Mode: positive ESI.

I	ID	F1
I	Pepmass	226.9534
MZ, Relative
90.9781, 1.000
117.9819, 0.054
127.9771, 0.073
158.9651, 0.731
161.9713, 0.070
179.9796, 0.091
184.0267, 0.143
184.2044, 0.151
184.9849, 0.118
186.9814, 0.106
Reads as inorganic or metal-containing ion. Estimated probability 0.80. Retention 14.5 min.

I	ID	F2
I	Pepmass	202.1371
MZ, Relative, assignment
98.0726, 0.069, 
102.0935, 0.135, 
106.0712, 0.106, 
120.0580, 0.473, C5H11ClN+ (loss of C6H10)
134.0717, 0.114, C6H13ClN+ (loss of C5H8)
143.0823, 0.122, 
174.1003, 0.045, 
185.1066, 0.114, 
202.1364, 1.000, precursor
Ion formula probably C11H21ClN+. This scan alone may not settle the call. Estimated probability 0.87. Retention 14.5 min.

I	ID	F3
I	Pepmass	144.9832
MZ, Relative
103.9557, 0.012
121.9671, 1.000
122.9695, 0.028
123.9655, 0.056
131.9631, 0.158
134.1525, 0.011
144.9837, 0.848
Ion formula probably C5H2N2NaS+. This spectrum alone may not be enough to confirm it. Some main peaks are unassigned, so the spectrum may be mixed. Retention 14.7 min.

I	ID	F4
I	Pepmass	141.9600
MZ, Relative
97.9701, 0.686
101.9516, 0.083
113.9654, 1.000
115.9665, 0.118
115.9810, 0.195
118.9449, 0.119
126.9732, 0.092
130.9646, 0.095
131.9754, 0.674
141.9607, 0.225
Reads as inorganic or metal-containing ion. Estimated probability 0.80. Retention 14.8 min.

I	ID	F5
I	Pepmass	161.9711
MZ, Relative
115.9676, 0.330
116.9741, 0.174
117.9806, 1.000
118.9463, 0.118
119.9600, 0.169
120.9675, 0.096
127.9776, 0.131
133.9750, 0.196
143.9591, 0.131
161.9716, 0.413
Precursor loses CO to 133.9750, C2H2O to 119.9600, CO2 to 117.9806. Retention 14.7 min.

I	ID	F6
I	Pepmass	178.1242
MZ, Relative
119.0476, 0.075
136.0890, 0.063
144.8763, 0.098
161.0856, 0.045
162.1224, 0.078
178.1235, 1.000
Ion formula probably C11H16NO+. This scan alone may not settle the call. Retention 14.5 min.

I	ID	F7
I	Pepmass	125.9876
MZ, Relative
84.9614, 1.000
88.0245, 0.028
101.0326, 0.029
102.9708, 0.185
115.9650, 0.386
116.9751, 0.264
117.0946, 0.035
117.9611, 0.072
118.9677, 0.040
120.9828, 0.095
Reads as inorganic or metal-containing ion. Estimated probability 0.80. Retention 14.8 min.

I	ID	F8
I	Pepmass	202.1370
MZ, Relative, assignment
82.9469, 0.065, 
120.0579, 1.000, C5H11ClN+ (loss of C6H10)
122.0530, 0.076, 
134.9893, 0.110, 
145.9767, 0.045, 
161.0838, 0.082, 
197.9895, 0.134, 
202.1399, 0.364, 
Ion formula probably C11H21ClN+. This scan alone may not settle the call. Estimated probability 0.62. Retention 14.5 min.

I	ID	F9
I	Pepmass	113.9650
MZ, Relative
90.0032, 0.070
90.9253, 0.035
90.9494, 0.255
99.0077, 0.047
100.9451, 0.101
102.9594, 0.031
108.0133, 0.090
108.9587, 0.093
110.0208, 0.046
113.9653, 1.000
Probably not a sample metabolite as such: iron adduct ion, FeC2H4NO+. This scan alone may not settle the call. Estimated probability 0.94. Retention 14.8 min.

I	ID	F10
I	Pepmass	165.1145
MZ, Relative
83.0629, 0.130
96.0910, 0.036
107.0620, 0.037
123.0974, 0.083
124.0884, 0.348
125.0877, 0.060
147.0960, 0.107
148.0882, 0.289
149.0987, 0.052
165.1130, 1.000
Ion formula probably C8H13N4+. This scan alone may not settle the call. Retention 14.6 min.

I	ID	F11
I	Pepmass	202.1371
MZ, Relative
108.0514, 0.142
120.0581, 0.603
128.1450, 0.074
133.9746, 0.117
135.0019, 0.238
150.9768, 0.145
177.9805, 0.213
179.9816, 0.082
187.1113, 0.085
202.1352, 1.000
Ion formula probably C11H21ClN+. This scan alone may not settle the call. Retention 14.4 min.

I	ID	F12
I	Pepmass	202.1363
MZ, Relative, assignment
120.0583, 0.833, C5H11ClN+ (loss of C6H10)
121.8676, 0.040, 
128.1505, 0.137, 
161.0949, 0.077, 
171.0930, 0.060, C10H16Cl+ (loss of CH5N)
177.9826, 0.123, 
202.1353, 1.000, precursor
Ion formula probably C11H21ClN+. This scan alone may not settle the call. Estimated probability 0.73. Retention 14.5 min.

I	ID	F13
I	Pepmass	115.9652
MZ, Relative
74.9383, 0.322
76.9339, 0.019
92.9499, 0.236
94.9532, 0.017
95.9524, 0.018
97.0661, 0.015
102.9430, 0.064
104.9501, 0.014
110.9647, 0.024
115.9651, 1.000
Reads as inorganic or metal-containing ion. Estimated probability 0.80. Retention 14.7 min.

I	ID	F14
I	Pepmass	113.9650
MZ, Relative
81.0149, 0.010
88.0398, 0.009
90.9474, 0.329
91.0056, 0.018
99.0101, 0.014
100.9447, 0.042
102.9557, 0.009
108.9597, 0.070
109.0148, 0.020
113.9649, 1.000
Probably not a sample metabolite as such: iron adduct ion, FeC2H4NO+. Estimated probability 0.96. Retention 14.8 min.

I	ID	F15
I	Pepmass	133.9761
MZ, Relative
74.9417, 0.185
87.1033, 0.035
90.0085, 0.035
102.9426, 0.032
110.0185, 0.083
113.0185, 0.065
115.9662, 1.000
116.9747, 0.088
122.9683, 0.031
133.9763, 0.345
Reads as inorganic or metal-containing ion. Estimated probability 0.80. Retention 14.7 min.

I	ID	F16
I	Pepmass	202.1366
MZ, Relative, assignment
80.9477, 0.058, 
82.9457, 0.194, 
100.0778, 0.070, 
120.0579, 0.619, C5H11ClN+ (loss of C6H10)
124.1216, 0.060, 
135.9921, 0.070, 
143.0651, 0.074, 
143.0860, 0.101, 
162.9077, 0.077, 
202.1372, 1.000, precursor
Ion formula C11H21ClN+; adduct and structure open. This scan alone may not settle the call. Estimated probability 0.94. Retention 14.6 min.

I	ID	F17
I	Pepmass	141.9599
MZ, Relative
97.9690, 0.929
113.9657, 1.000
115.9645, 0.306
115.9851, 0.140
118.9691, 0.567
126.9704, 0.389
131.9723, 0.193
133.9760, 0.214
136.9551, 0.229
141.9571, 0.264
Reads as inorganic or metal-containing ion. Estimated probability 0.80. Retention 14.8 min.

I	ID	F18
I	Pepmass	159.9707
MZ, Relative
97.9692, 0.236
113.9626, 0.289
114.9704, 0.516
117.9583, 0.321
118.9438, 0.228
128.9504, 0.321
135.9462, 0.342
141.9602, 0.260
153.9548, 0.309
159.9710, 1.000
Ion formula probably C4H2NO4S+. This scan alone may not settle the call. Some main peaks are unassigned, so the spectrum may be mixed. Retention 14.8 min.

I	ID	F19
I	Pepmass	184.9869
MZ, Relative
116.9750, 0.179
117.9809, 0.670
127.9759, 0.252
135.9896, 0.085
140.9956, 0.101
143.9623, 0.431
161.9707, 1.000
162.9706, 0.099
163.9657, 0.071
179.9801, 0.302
Reads as inorganic or metal-containing ion. Estimated probability 0.80. Retention 14.7 min.

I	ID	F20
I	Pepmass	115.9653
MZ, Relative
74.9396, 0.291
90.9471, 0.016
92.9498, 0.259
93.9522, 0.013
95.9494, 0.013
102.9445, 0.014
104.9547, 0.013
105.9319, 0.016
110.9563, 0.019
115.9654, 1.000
Reads as inorganic or metal-containing ion. Estimated probability 0.80. Retention 14.7 min.

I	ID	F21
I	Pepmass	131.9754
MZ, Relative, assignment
90.9047, 0.104, 
90.9502, 0.089, 
97.0117, 0.173, 
107.0120, 0.062, 
108.0429, 0.064, 
109.0202, 0.064, 
113.9650, 1.000, C3NO2S+ (loss of H2O)
120.9663, 0.149, 
121.9628, 0.068, 
131.9756, 0.435, precursor
Ion formula probably C3H2NO3S+. May be an in-source fragment. Estimated probability 0.59. Retention 14.8 min.

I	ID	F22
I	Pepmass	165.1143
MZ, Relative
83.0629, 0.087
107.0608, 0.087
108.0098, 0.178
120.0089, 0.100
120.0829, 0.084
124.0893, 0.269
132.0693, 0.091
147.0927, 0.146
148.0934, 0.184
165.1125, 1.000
Ion formula probably C8H13N4+. This scan alone may not settle the call. Retention 14.5 min.

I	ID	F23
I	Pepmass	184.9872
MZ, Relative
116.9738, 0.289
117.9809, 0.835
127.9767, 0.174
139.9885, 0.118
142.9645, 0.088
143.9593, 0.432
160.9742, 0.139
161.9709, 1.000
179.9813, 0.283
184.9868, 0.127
Reads as inorganic or metal-containing ion. Estimated probability 0.80. Retention 14.8 min.

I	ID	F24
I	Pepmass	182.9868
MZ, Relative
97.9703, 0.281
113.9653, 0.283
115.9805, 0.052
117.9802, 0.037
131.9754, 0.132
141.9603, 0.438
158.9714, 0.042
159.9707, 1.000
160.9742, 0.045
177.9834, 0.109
Reads as inorganic or metal-containing ion. Estimated probability 0.80. Retention 14.8 min.

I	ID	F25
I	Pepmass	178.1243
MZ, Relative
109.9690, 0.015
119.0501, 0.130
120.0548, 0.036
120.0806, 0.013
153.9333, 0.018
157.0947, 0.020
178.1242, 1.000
Precursor loses C3H9N to 119.0501. Retention 14.7 min.

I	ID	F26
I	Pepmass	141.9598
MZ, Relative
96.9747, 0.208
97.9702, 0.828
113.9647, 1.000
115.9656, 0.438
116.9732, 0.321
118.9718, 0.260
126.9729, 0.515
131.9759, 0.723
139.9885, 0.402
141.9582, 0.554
Ion formula probably C4NO3S+. This ion alone may not settle the call. Some main peaks are unassigned, so the spectrum may be mixed. Retention 14.7 min.

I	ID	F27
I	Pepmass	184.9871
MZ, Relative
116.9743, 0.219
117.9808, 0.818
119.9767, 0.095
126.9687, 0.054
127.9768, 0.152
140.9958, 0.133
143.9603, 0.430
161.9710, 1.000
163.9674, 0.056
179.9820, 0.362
Reads as inorganic or metal-containing ion. Estimated probability 0.80. Retention 14.7 min.

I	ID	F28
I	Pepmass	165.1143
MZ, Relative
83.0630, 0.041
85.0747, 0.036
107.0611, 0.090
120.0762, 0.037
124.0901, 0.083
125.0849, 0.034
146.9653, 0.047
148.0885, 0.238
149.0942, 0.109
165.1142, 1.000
Ion formula probably C8H13N4+. This scan alone may not settle the call. Retention 14.7 min.

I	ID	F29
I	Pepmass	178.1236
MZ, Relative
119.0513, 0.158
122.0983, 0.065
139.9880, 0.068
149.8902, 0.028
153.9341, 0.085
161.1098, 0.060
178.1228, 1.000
Ion formula C11H16NO+; adduct and structure open. This scan alone may not settle the call. Retention 14.7 min.

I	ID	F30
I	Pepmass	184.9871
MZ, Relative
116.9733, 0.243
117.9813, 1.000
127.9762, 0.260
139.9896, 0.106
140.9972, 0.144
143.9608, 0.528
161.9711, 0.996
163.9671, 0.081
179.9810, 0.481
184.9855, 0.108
Reads as inorganic or metal-containing ion. Estimated probability 0.80. Retention 14.7 min.

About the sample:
Acquired on: maXis
Run details: run type: pooled QC
Data set: CalTech murine model autism study
Repository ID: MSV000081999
